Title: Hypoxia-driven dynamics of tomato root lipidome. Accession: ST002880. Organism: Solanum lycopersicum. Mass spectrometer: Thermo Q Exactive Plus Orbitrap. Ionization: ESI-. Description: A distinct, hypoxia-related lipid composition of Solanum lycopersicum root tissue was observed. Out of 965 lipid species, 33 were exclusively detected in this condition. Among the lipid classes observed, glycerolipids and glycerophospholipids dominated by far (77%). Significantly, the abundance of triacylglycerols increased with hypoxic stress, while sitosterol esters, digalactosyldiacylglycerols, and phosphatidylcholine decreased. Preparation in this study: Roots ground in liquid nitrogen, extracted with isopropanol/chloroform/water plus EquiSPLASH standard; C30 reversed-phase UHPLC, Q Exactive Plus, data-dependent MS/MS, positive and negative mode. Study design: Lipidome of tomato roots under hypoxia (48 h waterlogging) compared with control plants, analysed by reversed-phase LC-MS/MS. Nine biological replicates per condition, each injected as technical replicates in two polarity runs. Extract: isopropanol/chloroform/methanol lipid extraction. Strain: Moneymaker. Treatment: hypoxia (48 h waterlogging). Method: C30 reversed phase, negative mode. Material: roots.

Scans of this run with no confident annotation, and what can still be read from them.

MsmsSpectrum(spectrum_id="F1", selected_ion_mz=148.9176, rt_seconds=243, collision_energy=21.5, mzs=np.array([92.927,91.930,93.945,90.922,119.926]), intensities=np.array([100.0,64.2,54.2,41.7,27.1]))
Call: Reads as inorganic or metal-containing ion.

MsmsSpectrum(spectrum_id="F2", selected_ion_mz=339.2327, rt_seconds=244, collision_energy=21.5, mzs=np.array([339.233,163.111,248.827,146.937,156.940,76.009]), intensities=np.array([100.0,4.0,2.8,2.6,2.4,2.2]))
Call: Ion formula C23H31O2-; adduct and structure open. A better scan would help confirm this.

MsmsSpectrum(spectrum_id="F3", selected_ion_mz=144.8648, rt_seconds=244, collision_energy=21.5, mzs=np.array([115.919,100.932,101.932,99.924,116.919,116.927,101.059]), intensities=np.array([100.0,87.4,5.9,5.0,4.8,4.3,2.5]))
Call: Reads as inorganic or metal-containing ion. The spectrum may be mixed.

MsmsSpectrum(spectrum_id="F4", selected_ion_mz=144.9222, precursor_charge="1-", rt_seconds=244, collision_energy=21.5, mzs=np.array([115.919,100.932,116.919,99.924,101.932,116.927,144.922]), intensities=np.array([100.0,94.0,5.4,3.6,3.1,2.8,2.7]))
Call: Reads as inorganic or metal-containing ion.

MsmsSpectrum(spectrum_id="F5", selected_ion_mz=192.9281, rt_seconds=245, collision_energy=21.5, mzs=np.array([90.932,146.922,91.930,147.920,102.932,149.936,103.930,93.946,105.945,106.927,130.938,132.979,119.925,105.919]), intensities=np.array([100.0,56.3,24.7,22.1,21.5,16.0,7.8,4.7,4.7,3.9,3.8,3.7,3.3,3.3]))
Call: Reads as inorganic or metal-containing ion.

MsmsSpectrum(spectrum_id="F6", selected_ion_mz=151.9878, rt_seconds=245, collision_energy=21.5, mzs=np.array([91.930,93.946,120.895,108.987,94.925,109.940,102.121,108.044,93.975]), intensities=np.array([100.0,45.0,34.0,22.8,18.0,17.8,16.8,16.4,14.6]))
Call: Reads as inorganic or metal-containing ion.

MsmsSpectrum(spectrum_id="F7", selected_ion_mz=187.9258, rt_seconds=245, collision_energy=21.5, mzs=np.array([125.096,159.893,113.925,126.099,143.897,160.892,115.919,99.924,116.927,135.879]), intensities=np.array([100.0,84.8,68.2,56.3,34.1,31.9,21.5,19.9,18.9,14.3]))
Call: Reads as inorganic or metal-containing ion.

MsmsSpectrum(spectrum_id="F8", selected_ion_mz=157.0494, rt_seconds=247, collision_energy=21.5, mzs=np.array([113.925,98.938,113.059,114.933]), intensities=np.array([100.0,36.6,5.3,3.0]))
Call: Reads as inorganic or metal-containing ion. The spectrum may be mixed.

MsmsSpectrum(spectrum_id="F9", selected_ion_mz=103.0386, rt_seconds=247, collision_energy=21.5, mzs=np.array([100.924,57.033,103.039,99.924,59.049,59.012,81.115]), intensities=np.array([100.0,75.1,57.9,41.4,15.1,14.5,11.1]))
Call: Precursor loses CH2O2 to 57.033. Formula: undetermined. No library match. The spectrum may be mixed.

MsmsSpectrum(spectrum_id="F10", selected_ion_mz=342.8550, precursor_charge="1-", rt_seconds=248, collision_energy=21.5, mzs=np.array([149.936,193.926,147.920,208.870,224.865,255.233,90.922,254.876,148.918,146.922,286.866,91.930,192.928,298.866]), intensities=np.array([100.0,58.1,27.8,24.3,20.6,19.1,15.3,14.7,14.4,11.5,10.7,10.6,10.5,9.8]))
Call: Reads as inorganic or metal-containing ion.

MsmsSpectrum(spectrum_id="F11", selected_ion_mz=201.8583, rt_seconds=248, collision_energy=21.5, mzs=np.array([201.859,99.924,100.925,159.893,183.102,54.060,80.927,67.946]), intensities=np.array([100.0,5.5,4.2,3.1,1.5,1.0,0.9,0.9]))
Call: Reads as inorganic or metal-containing ion.

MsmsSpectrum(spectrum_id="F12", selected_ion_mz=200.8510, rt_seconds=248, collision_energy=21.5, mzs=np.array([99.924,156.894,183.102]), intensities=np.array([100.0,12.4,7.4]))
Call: Reads as inorganic or metal-containing ion. The spectrum may be mixed.

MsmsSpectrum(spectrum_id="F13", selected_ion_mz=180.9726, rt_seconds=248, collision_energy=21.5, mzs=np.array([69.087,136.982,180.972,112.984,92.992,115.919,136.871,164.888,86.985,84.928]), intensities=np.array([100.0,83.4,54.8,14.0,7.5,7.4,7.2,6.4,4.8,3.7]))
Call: Reads as inorganic or metal-containing ion. A better scan would help confirm this.

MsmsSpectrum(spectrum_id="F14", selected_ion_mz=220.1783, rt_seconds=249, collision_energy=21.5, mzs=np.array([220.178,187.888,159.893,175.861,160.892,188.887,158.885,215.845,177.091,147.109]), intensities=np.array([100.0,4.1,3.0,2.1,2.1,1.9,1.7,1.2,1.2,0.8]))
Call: Reads as inorganic or metal-containing ion.

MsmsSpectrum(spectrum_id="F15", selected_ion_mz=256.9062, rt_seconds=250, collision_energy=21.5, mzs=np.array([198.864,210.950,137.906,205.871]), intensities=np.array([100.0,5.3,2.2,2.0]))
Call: Reads as inorganic or metal-containing ion. A better scan would help confirm this.

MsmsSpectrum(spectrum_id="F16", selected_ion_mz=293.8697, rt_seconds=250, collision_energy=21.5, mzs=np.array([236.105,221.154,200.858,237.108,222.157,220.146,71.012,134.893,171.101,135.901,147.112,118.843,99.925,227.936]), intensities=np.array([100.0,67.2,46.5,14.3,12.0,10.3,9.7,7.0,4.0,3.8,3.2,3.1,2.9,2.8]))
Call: Reads as inorganic or metal-containing ion. The spectrum may be mixed.

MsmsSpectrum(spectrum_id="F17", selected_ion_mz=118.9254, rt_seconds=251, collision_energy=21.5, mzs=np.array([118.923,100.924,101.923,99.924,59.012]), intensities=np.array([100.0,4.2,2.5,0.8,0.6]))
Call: Reads as inorganic or metal-containing ion.

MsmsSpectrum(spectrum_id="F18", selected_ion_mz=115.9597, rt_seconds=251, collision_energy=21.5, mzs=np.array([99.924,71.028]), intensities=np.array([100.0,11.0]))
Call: Reads as inorganic or metal-containing ion. A better scan would help confirm this. The spectrum may be mixed.

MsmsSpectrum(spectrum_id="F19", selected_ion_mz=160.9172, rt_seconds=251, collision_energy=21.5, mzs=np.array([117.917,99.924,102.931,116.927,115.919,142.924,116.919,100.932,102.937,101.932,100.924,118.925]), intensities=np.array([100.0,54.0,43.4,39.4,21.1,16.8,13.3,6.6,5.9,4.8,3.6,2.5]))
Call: Reads as inorganic or metal-containing ion. The spectrum may be mixed.

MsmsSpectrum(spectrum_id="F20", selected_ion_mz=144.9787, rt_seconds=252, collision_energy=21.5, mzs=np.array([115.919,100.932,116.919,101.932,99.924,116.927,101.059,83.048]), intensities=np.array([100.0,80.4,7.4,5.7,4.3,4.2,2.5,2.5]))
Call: Reads as inorganic or metal-containing ion. The spectrum may be mixed.

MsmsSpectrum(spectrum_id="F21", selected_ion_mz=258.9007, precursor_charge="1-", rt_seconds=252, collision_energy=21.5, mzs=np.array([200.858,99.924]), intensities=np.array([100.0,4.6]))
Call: Reads as inorganic or metal-containing ion. A better scan would help confirm this.

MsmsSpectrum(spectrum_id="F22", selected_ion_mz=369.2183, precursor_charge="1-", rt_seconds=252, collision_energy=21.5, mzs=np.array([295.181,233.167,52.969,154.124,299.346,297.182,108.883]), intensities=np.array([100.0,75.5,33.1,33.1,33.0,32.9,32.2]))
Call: Ion formula probably C22H29N2O3-. A better scan would help confirm this.

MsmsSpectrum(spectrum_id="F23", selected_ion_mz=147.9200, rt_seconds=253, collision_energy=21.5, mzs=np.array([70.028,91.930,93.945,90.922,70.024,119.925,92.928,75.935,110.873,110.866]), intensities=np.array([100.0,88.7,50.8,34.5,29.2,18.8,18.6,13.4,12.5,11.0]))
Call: Reads as inorganic or metal-containing ion.

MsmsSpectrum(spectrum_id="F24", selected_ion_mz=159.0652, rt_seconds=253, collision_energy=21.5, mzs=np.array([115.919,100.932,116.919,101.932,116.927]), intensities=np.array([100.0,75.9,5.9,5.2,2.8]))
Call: Reads as inorganic or metal-containing ion. The spectrum may be mixed.

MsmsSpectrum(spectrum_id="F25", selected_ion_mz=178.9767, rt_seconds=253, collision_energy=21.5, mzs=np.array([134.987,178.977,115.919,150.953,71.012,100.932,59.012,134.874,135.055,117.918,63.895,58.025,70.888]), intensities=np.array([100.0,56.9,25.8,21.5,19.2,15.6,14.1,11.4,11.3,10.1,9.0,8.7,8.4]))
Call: Reads as inorganic or metal-containing ion.

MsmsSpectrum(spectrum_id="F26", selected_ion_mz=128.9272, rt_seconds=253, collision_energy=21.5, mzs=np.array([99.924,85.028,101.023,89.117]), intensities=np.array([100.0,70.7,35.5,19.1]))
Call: Reads as inorganic or metal-containing ion. A better scan would help confirm this. The spectrum may be mixed.

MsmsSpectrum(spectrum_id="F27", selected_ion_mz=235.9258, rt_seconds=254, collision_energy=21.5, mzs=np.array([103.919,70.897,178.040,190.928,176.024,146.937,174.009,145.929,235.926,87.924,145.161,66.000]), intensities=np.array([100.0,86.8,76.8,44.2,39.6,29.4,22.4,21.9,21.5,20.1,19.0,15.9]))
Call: Reads as inorganic or metal-containing ion.

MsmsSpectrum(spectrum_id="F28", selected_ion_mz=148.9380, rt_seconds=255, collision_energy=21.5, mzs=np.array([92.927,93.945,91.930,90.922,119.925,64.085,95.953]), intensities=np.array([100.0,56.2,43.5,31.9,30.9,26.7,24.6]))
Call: Reads as inorganic or metal-containing ion. The spectrum may be mixed.

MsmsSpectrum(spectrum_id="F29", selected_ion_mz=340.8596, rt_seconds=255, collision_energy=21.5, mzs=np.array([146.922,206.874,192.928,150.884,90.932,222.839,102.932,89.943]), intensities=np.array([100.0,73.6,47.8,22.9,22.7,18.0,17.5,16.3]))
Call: Reads as inorganic or metal-containing ion.
